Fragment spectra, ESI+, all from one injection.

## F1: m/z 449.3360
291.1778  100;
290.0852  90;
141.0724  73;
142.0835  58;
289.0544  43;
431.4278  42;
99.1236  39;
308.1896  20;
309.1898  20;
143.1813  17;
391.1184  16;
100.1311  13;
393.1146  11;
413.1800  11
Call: Tentative composition C26H45N2O4+. A better scan would help confirm this. Some main peaks are unassigned, so the spectrum may be mixed. Elutes at 32.0 min.

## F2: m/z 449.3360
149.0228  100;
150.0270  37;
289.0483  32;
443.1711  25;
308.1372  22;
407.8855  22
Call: Tentative composition C26H45N2O4+. A better scan would help confirm this. Elutes at 31.3 min.

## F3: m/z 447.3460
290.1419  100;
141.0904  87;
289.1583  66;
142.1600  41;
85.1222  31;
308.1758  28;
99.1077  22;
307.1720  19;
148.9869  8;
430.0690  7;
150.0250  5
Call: Tentative composition C28H47O4+. Some main peaks are unassigned, so the spectrum may be mixed. Elutes at 32.0 min.

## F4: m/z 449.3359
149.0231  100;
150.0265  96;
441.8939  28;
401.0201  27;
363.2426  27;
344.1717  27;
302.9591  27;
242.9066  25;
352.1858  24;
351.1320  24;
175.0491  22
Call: Tentative composition C26H45N2O4+. Elutes at 32.2 min.

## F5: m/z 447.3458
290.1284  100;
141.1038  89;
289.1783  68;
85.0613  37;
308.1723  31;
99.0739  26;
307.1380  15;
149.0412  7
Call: Tentative composition C28H47O4+. Some main peaks are unassigned, so the spectrum may be mixed. Elutes at 30.9 min.

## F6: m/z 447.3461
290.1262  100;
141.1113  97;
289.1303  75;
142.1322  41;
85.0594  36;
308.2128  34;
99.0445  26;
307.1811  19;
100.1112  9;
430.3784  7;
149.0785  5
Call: Tentative composition C28H47O4+. A better scan would help confirm this. Some main peaks are unassigned, so the spectrum may be mixed. Elutes at 31.4 min.

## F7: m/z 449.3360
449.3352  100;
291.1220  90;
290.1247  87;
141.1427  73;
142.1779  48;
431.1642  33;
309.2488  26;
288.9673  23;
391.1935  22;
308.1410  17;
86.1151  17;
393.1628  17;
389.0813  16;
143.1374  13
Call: Tentative composition C26H45N2O4+. A better scan would help confirm this. Some main peaks are unassigned, so the spectrum may be mixed. Elutes at 31.7 min.

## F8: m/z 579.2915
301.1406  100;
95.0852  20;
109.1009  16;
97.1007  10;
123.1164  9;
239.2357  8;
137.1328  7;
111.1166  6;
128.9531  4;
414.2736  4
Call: Tentative composition C32H44NaO8+. Elutes at 31.6 min.
Annotated peaks: m/z 95.0852 C7H11+ | m/z 97.1007 C7H13+ | m/z 109.1009 C8H13+ | m/z 111.1166 C8H15+ | m/z 123.1164 C9H15+ | m/z 137.1328 C10H17+ | m/z 239.2357 C16H31O+ | m/z 301.1406 C16H22NaO4+

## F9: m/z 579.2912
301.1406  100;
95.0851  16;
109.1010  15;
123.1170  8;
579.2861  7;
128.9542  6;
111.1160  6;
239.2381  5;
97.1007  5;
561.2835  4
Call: Tentative composition C32H44NaO8+. Elutes at 31.1 min.
Annotated peaks: m/z 95.0851 C7H11+ | m/z 97.1007 C7H13+ | m/z 109.1010 C8H13+ | m/z 111.1160 C8H15+ | m/z 123.1170 C9H15+ | m/z 301.1406 C16H22NaO4+ | m/z 561.2835 C32H42NaO7+ (H2O lost) | m/z 579.2861 precursor

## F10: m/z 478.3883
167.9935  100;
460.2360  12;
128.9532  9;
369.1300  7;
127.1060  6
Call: Tentative composition C29H52NO4+. A better scan would help confirm this. Some main peaks are unassigned, so the spectrum may be mixed. Elutes at 31.1 min.

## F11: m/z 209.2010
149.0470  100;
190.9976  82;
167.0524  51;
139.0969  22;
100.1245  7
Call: Likely siloxane background ion. A better scan would help confirm this. Elutes at 31.3 min.

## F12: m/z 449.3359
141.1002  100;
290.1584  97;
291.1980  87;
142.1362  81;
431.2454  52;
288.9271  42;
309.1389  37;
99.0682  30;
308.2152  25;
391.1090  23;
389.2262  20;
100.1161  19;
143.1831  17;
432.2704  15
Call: Tentative composition C26H45N2O4+. A better scan would help confirm this. Some main peaks are unassigned, so the spectrum may be mixed. Elutes at 32.2 min.

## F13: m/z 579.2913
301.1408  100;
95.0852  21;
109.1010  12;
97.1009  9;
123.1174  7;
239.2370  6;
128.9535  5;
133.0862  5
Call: Tentative composition C32H44NaO8+. Elutes at 30.7 min.
Annotated peaks: m/z 95.0852 C7H11+ | m/z 97.1009 C7H13+ | m/z 109.1010 C8H13+ | m/z 123.1174 C9H15+ | m/z 239.2370 C16H31O+ | m/z 301.1408 C16H22NaO4+

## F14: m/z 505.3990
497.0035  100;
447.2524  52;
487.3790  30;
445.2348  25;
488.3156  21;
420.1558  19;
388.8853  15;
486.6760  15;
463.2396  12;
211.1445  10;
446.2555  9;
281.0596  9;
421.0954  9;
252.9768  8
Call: Tentative composition C30H53N2O4+. A better scan would help confirm this. Some main peaks are unassigned, so the spectrum may be mixed. Elutes at 32.0 min.

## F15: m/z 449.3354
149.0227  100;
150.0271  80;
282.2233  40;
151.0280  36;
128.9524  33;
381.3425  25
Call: Tentative composition C26H45N2O4+. A better scan would help confirm this. Elutes at 31.1 min.

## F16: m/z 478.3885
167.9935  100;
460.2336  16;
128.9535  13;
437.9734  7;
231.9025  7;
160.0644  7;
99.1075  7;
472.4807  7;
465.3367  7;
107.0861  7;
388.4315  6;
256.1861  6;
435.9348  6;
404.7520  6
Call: Tentative composition C29H52NO4+. A better scan would help confirm this. Some main peaks are unassigned, so the spectrum may be mixed. Elutes at 32.1 min.

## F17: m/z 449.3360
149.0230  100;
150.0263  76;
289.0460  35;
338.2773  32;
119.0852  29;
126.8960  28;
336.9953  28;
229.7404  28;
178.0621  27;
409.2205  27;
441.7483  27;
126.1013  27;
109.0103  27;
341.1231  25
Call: Tentative composition C26H45N2O4+. A better scan would help confirm this. Elutes at 31.9 min.

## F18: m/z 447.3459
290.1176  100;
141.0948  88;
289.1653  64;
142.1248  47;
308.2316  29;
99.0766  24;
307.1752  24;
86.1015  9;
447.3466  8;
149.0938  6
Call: Tentative composition C28H47O4+. A better scan would help confirm this. Some main peaks are unassigned, so the spectrum may be mixed. Elutes at 31.8 min.

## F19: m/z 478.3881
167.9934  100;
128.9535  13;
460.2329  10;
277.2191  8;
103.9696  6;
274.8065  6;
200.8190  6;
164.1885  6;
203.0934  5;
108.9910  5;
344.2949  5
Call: Tentative composition C29H52NO4+. A better scan would help confirm this. Some main peaks are unassigned, so the spectrum may be mixed. Elutes at 31.3 min.

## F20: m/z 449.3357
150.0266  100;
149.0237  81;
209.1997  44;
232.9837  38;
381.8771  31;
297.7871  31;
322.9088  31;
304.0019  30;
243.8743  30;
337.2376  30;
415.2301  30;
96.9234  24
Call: Tentative composition C26H45N2O4+. A better scan would help confirm this. Elutes at 31.5 min.

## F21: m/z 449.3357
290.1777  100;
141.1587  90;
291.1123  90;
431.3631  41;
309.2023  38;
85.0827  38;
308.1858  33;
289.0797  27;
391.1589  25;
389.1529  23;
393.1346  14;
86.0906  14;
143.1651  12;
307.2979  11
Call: Tentative composition C26H45N2O4+. A better scan would help confirm this. Some main peaks are unassigned, so the spectrum may be mixed. Elutes at 30.9 min.

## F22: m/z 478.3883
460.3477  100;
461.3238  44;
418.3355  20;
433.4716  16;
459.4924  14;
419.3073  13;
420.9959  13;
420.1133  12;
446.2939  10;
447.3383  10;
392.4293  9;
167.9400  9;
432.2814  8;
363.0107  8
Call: Tentative composition C29H52NO4+. A better scan would help confirm this. Some main peaks are unassigned, so the spectrum may be mixed. Elutes at 31.1 min.

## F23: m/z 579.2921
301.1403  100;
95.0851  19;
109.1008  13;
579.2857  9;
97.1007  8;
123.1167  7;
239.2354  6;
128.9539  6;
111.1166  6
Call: Tentative composition C32H44NaO8+. Elutes at 31.4 min.
Annotated peaks: m/z 95.0851 C7H11+ | m/z 97.1007 C7H13+ | m/z 109.1008 C8H13+ | m/z 111.1166 C8H15+ | m/z 123.1167 C9H15+ | m/z 301.1403 C16H22NaO4+ | m/z 579.2857 precursor

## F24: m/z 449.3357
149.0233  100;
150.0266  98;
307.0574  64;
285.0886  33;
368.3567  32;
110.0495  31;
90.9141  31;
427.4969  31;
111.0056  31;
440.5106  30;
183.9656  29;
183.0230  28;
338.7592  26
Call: Tentative composition C26H45N2O4+. A better scan would help confirm this. Elutes at 30.9 min.

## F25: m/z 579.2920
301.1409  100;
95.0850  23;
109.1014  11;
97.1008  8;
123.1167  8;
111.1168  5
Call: Tentative composition C32H44NaO8+. Elutes at 32.0 min.
Annotated peaks: m/z 95.0850 C7H11+ | m/z 97.1008 C7H13+ | m/z 109.1014 C8H13+ | m/z 111.1168 C8H15+ | m/z 123.1167 C9H15+ | m/z 301.1409 C16H22NaO4+

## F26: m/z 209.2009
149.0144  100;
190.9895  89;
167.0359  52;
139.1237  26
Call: Likely siloxane background ion. A better scan would help confirm this. Elutes at 31.0 min.

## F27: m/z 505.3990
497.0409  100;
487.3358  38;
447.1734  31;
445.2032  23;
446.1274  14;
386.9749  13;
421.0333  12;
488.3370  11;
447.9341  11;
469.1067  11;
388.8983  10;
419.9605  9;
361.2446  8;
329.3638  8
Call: Tentative composition C30H53N2O4+. A better scan would help confirm this. Some main peaks are unassigned, so the spectrum may be mixed. Elutes at 31.8 min.

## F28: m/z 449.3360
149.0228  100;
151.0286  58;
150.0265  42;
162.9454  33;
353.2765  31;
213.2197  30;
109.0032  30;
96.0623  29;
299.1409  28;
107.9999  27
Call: Tentative composition C26H45N2O4+. Elutes at 31.7 min.

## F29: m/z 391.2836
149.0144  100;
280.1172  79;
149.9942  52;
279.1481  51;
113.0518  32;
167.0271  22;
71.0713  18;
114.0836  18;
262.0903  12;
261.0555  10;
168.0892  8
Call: Tentative composition C24H39O4+. A better scan would help confirm this. Some main peaks are unassigned, so the spectrum may be mixed. Elutes at 30.9 min.

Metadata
Organism or sample type: Homo sapiens
Extract: modified Folch chloroform/methanol
Material: plasma
Method: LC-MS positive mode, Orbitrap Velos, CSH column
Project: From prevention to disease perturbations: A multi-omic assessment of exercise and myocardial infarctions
